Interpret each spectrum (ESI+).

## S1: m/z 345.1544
- 72.081=106 "C4H10N+"
- 89.060=51
- 119.049=38
- 129.102=42 "C6H13N2O+"
- 130.066=40 "C9H8N+"
- 133.086=43
- 136.076=999 "C8H10NO+"
- 137.079=67
- 152.080=57 "C5H11N3NaO+ (C10H11NO3 lost)"
- 165.055=36
- 182.081=54 "C9H12NO3+ (C6H10N3NaO lost)"
- 198.085=99 "C6H13N3NaO3+ (C9H9NO lost)"
- 328.127=38
- 345.154=189 "C15H22N4NaO4+ precursor"
Call: C15H22N4NaO4+; most likely C15H22N4O4 as [M+Na]+. No structure assigned. Likely class: Carboxylic acids and derivatives. Another ion of the same compound would help confirm this. tR 1.1 min.

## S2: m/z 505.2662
- 70.065=552 "C4H8N+"
- 72.081=156 "C4H10N+"
- 84.081=381 "C5H10N+"
- 86.097=293 "C5H12N+"
- 110.072=117 "C5H8N3+"
- 116.071=999 "C5H10NO2+"
- 120.081=656 "C8H10N+"
- 129.103=257 "C6H13N2O+"
- 136.076=115 "C8H10NO+"
- 166.087=87 "C9H12NO2+"
- 263.139=848 "C14H19N2O3+"
- 264.143=113
- 265.117=226
- 430.895=88
Call: Best ion formula, uncertain: C25H37N4O7+. The call may need more than this one scan. tR 2.4 min.

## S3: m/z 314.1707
- 70.065=394 "C4H8N+"
- 72.081=132 "C4H10N+"
- 84.045=262 "C4H6NO+"
- 84.081=200 "C5H10N+"
- 86.097=999 "C5H12N+"
- 89.060=132 "C4H9O2+"
- 90.055=559 "C3H8NO2+"
- 102.091=173 "C5H12NO+"
- 103.039=113 "C4H7O3+"
- 120.081=157 "C8H10N+ (C6H14N2O5 lost)"
- 129.103=148 "C6H13N2O+ (C8H11NO4 lost)"
- 133.061=114 "C4H9N2O3+ (C10H15NO2 lost)"
- 141.066=105 "C6H9N2O2+ (C8H15NO3 lost)"
- 197.129=690 "C10H17N2O2+ (C4H7NO3 lost)"
Call: Best ion formula, uncertain: C14H24N3O5+. tR 2.2 min.

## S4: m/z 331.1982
- 70.065=428 "C4H8N+"
- 72.081=659 "C4H10N+"
- 84.045=316 "C4H6NO+"
- 84.081=773 "C5H10N+"
- 86.097=674 "C5H12N+"
- 116.071=182 "C5H10NO2+"
- 129.103=999 "C6H13N2O+"
- 143.118=436 "C7H15N2O+ (C7H12N2O4 lost)"
- 151.048=248
- 152.032=178 "C5H4N4O2+•"
- 157.134=175 "C8H17N2O+ (C6H10N2O4 lost)"
- 161.092=314 "C6H13N2O3+ (C8H14N2O2 lost)"
- 169.059=258
- 171.113=259 "C8H15N2O2+ (C6H12N2O3 lost)"
Call: C14H27N4O5+; most likely C14H26N4O5 as [M+H]+. No structure assigned. This scan alone may not settle the call. tR 0.4 min.

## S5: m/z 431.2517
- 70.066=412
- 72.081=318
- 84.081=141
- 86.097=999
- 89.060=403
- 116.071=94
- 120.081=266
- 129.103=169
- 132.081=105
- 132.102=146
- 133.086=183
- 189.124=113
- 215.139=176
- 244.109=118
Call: Fragments with one fitting formula: 133.086 C6H13O3+, 132.102 C6H14NO2+, 132.081 C9H10N+, 129.103 C6H13N2O+, 120.081 C8H10N+, 116.071 C5H10NO2+, 89.060 C4H9O2+, 86.097 C5H12N+, 84.081 C5H10N+, 72.081 C4H10N+, 70.066 C4H8N+. Possible markers: 133.086 (polyethylene glycol unit), 120.081 (phenylalanine immonium), 89.060 (polyethylene glycol unit). Formula candidates: C22H36N2NaO5+ (score 0.10, explains 89%). tR 2.5 min.

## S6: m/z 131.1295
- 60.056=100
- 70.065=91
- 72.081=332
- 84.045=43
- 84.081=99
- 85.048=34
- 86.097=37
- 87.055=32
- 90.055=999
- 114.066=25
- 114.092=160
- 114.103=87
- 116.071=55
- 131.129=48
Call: C5H15N4+; most likely C5H14N4 as [M+H]+. No structure assigned. Much of the strong signal is not assigned to this ion. tR 0.2 min.

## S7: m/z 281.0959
- 84.081=71 "C5H10N+ (C8H7NO3S lost)"
- 84.960=100
- 88.022=924 "C3H6NS+ (C10H11NO3 lost)"
- 91.892=96
- 120.081=999 "C8H10N+ (C5H7NO3S lost)"
- 121.084=108
- 132.081=192 "C9H10N+ (C4H7NO3S lost)"
- 133.086=81
- 166.086=978 "C9H12NO2+ (C4H5NOS lost)"
- 170.060=89 "C11H8NO+ (C2H9NO2S lost)"
- 178.087=98 "C10H12NO2+ (C3H5NOS lost)"
- 216.950=115
- 235.090=213 "C12H15N2OS+ (CH2O2 lost)"
- 281.095=175 "C13H17N2O3S+ precursor"
Call: [M+H]+ of C13H16N2O3S; a weak lead is 3-phenyl-2-(1,3-thiazolidine-4-carbonylamino)propanoic acid, O=C(O)C(Cc1ccccc1)NC(=O)C1CSCN1 or something close to it. Likely class: Carboxylic acids and derivatives. tR 2.4 min.
Candidates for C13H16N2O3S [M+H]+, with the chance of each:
- 0.69 3-phenyl-2-(1,3-thiazolidine-4-carbonylamino)propanoic acid, O=C(O)C(Cc1ccccc1)NC(=O)C1CSCN1
- 0.31 not listed

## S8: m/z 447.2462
- 70.066=215 "C4H8N+"
- 72.081=999 "C4H10N+"
- 86.097=716 "C5H12N+"
- 129.103=95 "C6H13N2O+"
- 173.129=83 "C8H17N2O2+"
- 188.071=82 "C11H10NO2+"
- 189.088=90 "C7H13N2O4+"
- 199.072=266 "C8H11N2O4+"
- 201.124=156 "C9H17N2O3+"
- 217.082=190 "C8H13N2O5+"
- 219.134=98 "C9H19N2O4+"
- 229.119=107 "C10H17N2O4+"
- 231.171=181 "C11H23N2O3+"
- 298.140=217 "C13H20N3O5+ (C6H15NO3 lost)"
Call: C19H35N4O8+; most likely C19H34N4O8 as [M+H]+. No structure assigned. tR 2.3 min.

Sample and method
Source: Homo sapiens
MS platform: Q Exactive
Study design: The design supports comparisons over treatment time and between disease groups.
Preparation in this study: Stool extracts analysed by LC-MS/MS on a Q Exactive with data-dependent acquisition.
Time: week 6
Material: feces
Clinical group: ulcerative colitis
Study: Untargeted Metabolomics Samples UCSD
MassIVE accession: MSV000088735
